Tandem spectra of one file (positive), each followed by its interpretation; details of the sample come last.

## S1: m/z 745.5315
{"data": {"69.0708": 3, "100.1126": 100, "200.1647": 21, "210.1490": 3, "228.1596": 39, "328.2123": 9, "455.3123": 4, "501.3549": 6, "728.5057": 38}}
Low-mass fragments fit 100.1126 C6H14N+. No confident formula. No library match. It comes off at 5.6 min.

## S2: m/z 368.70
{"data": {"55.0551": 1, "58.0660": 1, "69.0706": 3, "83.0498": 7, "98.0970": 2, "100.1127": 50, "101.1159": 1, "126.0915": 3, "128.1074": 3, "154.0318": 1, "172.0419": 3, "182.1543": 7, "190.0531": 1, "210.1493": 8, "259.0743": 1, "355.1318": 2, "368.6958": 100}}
Low-mass fragments fit 128.1074 C7H14NO+, 126.0915 C7H12NO+, 100.1127 C6H14N+. No confident formula. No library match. It comes off at 5.4 min.

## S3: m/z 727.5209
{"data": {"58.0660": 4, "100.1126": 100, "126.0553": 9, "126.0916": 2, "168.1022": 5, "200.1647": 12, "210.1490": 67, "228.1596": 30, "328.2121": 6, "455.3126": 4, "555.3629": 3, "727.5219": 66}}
Low-mass fragments fit 126.0553 C6H8NO2+, 100.1126 C6H14N+. No confident formula. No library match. It comes off at 5.4 min.

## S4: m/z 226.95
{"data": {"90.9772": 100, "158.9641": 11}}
Reads as salt cluster ion (C3H3O6Na4+). (p = 0.97). It comes off at 7.7 min.

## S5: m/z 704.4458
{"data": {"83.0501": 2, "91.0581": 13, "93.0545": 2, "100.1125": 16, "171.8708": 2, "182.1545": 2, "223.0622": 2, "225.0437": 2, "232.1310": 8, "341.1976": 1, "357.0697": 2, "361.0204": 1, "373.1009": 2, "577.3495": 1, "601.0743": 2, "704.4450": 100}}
Low-mass fragments fit 100.1125 C6H14N+, 93.0545 C3H9O3+. No confident formula. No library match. It comes off at 6.7 min.

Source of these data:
Organisms in the study include: Alternaria alternata, Alternaria chartarum, Alternaria tenuissima, Arthrinium phaeospermum
Acquired on: Q Exactive Plus
Preparation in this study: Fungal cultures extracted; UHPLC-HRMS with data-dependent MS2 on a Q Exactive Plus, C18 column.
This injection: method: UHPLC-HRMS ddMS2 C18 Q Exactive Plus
Title: environmental fungi dataset 01
Tags: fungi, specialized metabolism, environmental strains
